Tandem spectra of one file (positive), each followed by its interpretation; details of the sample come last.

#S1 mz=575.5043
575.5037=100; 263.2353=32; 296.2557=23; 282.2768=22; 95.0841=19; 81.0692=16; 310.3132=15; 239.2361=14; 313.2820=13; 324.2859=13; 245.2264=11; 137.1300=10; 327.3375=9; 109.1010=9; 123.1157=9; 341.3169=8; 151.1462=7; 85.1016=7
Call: By mass alone: 123.1157 C9H15+, 109.1010 C8H13+, 85.1016 C6H13+, 81.0692 C6H9+. No confident formula. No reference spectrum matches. Retention 10.6 min.

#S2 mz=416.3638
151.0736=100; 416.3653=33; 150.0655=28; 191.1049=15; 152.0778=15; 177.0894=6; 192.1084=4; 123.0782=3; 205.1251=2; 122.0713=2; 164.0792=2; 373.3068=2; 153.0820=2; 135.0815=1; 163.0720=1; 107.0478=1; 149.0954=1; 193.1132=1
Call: Formula candidates: C26H46N3O+ (71% of fragment height). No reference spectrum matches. Retention 10.8 min.

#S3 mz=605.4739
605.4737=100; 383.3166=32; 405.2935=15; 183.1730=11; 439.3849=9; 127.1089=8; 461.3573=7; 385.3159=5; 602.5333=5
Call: Ion formula C35H66NaO6+; adduct and structure open. A better scan would help confirm this. Retention 12.3 min.

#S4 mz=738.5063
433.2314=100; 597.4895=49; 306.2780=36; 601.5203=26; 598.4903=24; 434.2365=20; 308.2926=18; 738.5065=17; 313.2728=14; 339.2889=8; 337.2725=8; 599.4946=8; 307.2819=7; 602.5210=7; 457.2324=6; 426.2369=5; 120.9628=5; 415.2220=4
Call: Ion formula probably C39H74NNaO8P+. (p = 0.71). Retention 10.2 min.
Annotated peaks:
  306.2780 = C20H36NO+
  308.2926 = C20H38NO+
  313.2728 = C19H37O3+
  337.2725 = C21H37O3+
  415.2220 = C21H36O6P+
  457.2324 = C23H38O7P+
  738.5065 = C39H74NNaO8P+ precursor
Ranked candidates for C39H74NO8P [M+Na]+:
  LNAPE 16:0/N-18:2, CCCCCC=CCC=CCCCCCCCC(=O)NCCOP(=O)(O)OCC(O)COC(=O)CCCCCCCCCCCCCCC, p=0.30
  CCCCCC=CCC=CCCCCCCCC(=O)NCCOP(=O)(O)OCC(COCCCCCCCCCCCCCC)OC(C)=O, p=0.03
  not listed, p=0.67

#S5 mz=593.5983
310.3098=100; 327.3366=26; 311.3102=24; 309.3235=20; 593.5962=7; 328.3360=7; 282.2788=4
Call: Likely CCCCCCCCCCCCCCCCCC(=O)NCCNC(=O)CCCCCCCCCCCCCCCCC or a close isomer (C38H76N2O2, [M+H]+). (p = 0.75). Retention 11.9 min.
Annotated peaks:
  282.2788 = C18H36NO+
  309.3235 = C20H41N2+
  310.3098 = C20H40NO+
  327.3366 = C20H43N2O+
  593.5962 = C38H77N2O2+ precursor
Ranked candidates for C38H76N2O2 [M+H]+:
  CCCCCCCCCCCCCCCCCC(=O)NCCNC(=O)CCCCCCCCCCCCCCCCC, p=0.75
  not listed, p=0.25

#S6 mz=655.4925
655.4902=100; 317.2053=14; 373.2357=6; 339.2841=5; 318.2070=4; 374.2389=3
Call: Ion formula probably C39H68NaO6+. Retention 10.8 min.
Annotated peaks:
  317.2053 = C18H30NaO3+
  373.2357 = C23H33O4+
  374.2389 = C21H35NaO4+•
  655.4902 = C39H68NaO6+ precursor

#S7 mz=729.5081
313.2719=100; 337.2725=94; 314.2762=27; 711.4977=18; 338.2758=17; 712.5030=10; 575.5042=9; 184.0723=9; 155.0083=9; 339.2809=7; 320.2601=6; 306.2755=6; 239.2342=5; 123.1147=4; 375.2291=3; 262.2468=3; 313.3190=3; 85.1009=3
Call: Ion formula probably C40H74O9P+. Another ion of the same compound would help confirm this. (p = 0.56). Retention 10.1 min.
Annotated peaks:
  123.1147 = C9H15+
  155.0083 = C3H8O5P+
  239.2342 = C16H31O+
  313.2719 = C19H37O3+
  337.2725 = C21H37O3+
  712.5030 = C40H73O8P+•

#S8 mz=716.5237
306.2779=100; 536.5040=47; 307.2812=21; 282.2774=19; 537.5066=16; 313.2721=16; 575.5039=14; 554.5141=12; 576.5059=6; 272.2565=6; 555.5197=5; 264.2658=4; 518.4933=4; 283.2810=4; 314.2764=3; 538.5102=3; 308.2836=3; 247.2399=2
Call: Likely formula C39H74NO8P ([M+H]+, ion C39H75NO8P+). Likely class: Glycerophospholipids. (p = 0.89). Retention 10.0 min.
Annotated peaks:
  264.2658 = C18H34N+
  272.2565 = C16H34NO2+
  282.2774 = C18H36NO+
  306.2779 = C20H36NO+
  313.2721 = C19H37O3+
Ranked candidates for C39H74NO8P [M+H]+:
  LNAPE 16:0/N-18:2, CCCCCC=CCC=CCCCCCCCC(=O)NCCOP(=O)(O)OCC(O)COC(=O)CCCCCCCCCCCCCCC, p=0.30
  CCCCCC=CCC=CCCCCCCCC(=O)NCCOP(=O)(O)OCC(COCCCCCCCCCCCCCC)OC(C)=O, p=0.08
  CCCCCC=CCC=CCCCCCCCC(=O)NCCOP(=O)(O)OCC(COCCCCCCCCCCC(C)C)OC(=O)CC, p=0.04
  not listed, p=0.58

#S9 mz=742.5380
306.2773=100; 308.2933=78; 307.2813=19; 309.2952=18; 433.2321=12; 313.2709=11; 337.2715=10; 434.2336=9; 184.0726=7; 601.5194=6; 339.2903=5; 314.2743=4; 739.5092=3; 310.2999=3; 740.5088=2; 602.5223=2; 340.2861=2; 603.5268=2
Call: Ion formula probably C41H77NO8P+. Likely class: Glycerophospholipids. (p = 0.68). Retention 10.7 min.
Annotated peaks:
  184.0726 = C5H15NO4P+
  306.2773 = C20H36NO+
  308.2933 = C20H38NO+
  313.2709 = C19H37O3+
  337.2715 = C21H37O3+
  433.2321 = C21H38O7P+

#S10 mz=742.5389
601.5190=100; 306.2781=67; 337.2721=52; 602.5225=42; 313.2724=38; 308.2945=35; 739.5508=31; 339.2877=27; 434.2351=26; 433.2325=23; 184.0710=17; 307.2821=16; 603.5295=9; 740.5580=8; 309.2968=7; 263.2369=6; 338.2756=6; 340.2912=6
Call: Ion formula C41H77NO8P+; adduct and structure open. Likely class: Glycerophospholipids. (p = 0.99). Retention 10.1 min.
Annotated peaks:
  184.0710 = C5H15NO4P+
  306.2781 = C20H36NO+
  308.2945 = C20H38NO+
  313.2724 = C19H37O3+
  337.2721 = C21H37O3+
  339.2877 = C21H39O3+
  433.2325 = C21H38O7P+
  603.5295 = C39H71O4+

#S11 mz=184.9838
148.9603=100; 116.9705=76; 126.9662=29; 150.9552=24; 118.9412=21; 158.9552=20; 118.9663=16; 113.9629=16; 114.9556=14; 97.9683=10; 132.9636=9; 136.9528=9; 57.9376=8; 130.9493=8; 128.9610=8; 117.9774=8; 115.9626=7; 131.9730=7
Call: Likely inorganic or metal-containing ion. (p = 0.80). Retention 13.2 min.

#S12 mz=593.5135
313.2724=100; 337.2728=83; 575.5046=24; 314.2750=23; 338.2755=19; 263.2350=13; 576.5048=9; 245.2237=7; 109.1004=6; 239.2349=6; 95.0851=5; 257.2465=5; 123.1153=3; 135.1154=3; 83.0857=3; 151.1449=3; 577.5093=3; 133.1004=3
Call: Ion formula probably C37H69O5+. Retention 10.5 min.
Annotated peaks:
  95.0851 = C7H11+
  109.1004 = C8H13+
  239.2349 = C16H31O+
  245.2237 = C18H29+
  257.2465 = C16H33O2+
  263.2350 = C18H31O+
  313.2724 = C19H37O3+
  337.2728 = C21H37O3+

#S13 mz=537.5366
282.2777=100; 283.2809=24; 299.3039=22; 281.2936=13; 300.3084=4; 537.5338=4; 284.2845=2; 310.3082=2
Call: Tentatively N-[2-(hexadecanoylamino)ethyl]hexadecanamide, CCCCCCCCCCCCCCCC(=O)NCCNC(=O)CCCCCCCCCCCCCCC or a related isomer (C34H68N2O2, [M+H]+). Likely class: Fatty Acyls. (p = 0.68). Retention 12.0 min.
Annotated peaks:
  281.2936 = C18H37N2+
  282.2777 = C18H36NO+
  299.3039 = C18H39N2O+
  537.5338 = C34H69N2O2+ precursor
Ranked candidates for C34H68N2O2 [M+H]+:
  N-[2-(hexadecanoylamino)ethyl]hexadecanamide, CCCCCCCCCCCCCCCC(=O)NCCNC(=O)CCCCCCCCCCCCCCC, p=0.68
  not listed, p=0.32

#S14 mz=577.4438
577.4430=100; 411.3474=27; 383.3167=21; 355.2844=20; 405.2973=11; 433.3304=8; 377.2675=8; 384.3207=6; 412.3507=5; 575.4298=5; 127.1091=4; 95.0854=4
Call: Ion formula C33H62NaO6+; adduct and structure open. Another ion of the same compound would help confirm this. Retention 11.7 min.

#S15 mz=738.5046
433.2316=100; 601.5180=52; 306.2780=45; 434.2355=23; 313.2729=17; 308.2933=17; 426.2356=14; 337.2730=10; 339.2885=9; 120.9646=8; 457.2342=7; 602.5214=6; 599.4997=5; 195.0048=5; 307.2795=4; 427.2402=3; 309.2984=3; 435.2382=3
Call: Ion formula probably C39H74NNaO8P+. (p = 0.71). Retention 10.1 min.
Annotated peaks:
  306.2780 = C20H36NO+
  308.2933 = C20H38NO+
  313.2729 = C19H37O3+
  339.2885 = C21H39O3+
  457.2342 = C23H38O7P+
Ranked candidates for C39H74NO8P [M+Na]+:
  LNAPE 16:0/N-18:2, CCCCCC=CCC=CCCCCCCCC(=O)NCCOP(=O)(O)OCC(O)COC(=O)CCCCCCCCCCCCCCC, p=0.30
  CCCCCC=CCC=CCCCCCCCC(=O)NCCOP(=O)(O)OCC(COCCCCCCCCCCCCCC)OC(C)=O, p=0.03
  not listed, p=0.67

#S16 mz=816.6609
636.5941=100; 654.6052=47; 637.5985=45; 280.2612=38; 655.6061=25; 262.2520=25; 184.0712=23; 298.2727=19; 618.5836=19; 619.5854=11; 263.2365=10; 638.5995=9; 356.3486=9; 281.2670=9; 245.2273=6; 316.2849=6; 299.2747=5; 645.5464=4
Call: Ion formula C46H90NO10+; adduct and structure open. Likely class: Sphingolipids. (p = 0.99). Retention 11.3 min.
Annotated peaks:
  184.0712 = C9H12O4+•
  262.2520 = C18H32N+
  263.2365 = C18H31O+
  280.2612 = C18H34NO+
  298.2727 = C18H36NO2+
  356.3486 = C22H46NO2+

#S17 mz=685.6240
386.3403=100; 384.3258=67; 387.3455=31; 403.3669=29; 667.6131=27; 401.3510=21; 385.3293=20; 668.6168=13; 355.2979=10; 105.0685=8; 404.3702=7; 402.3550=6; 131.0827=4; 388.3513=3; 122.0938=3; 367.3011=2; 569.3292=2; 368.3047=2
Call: Ion formula probably C44H81N2O3+. (p = 0.59). Retention 11.0 min.
Annotated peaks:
  105.0685 = C8H9+
  355.2979 = C25H39O+
  384.3258 = C26H42NO+
  386.3403 = C26H44NO+
  401.3510 = C26H45N2O+
  403.3669 = C26H47N2O+
  667.6131 = C44H79N2O2+ (H2O lost)
Ranked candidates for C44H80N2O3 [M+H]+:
  CCCCCCCCCCCCCCCCCC(=O)NCc1cccc(CNC(=O)CCCCCCCCCCC(O)CCCCCC)c1, p=0.26
  not listed, p=0.74

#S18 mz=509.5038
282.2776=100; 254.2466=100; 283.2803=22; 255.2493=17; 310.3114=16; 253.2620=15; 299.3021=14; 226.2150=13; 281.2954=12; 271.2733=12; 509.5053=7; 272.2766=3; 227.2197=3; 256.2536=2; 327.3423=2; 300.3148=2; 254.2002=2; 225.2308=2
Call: Tentatively N-[2-(tetradecanoylamino)ethyl]hexadecanamide, CCCCCCCCCCCCCCCC(=O)NCCNC(=O)CCCCCCCCCCCCC or a related isomer (C32H64N2O2, [M+H]+). Likely class: Fatty Acyls. (p = 0.50). Retention 11.1 min.
Annotated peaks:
  226.2150 = C14H28NO+
  253.2620 = C16H33N2+
  254.2466 = C16H32NO+
  271.2733 = C16H35N2O+
  282.2776 = C18H36NO+
  299.3021 = C18H39N2O+
  509.5053 = C32H65N2O2+ precursor
Ranked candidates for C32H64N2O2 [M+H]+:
  N-[2-(tetradecanoylamino)ethyl]hexadecanamide, CCCCCCCCCCCCCCCC(=O)NCCNC(=O)CCCCCCCCCCCCC, p=0.50
  not listed, p=0.50

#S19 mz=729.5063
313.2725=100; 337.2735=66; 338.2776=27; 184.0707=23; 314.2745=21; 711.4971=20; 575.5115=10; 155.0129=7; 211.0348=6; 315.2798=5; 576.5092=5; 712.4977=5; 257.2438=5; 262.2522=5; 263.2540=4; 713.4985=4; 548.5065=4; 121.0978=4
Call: Ion formula probably C40H74O9P+. Retention 10.2 min.
Annotated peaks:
  184.0707 = C9H12O4+•
  211.0348 = C6H12O6P+
  257.2438 = C16H33O2+
  313.2725 = C19H37O3+
  337.2735 = C21H37O3+

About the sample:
Source given for the study: food metagenome
Instrument: maXis
Sample metadata: method: C18 reverse phase UHPLC, ESI positive, Bruker maXis impact HD; extract: ethanol-water (19:1); food category: food_source_complex; setting: solid material, frozen; material: Nutrition_bar_or_meal_replacement_bar_NFS
Data set: GFOP - Food - Beverage - Data set 1
Keywords: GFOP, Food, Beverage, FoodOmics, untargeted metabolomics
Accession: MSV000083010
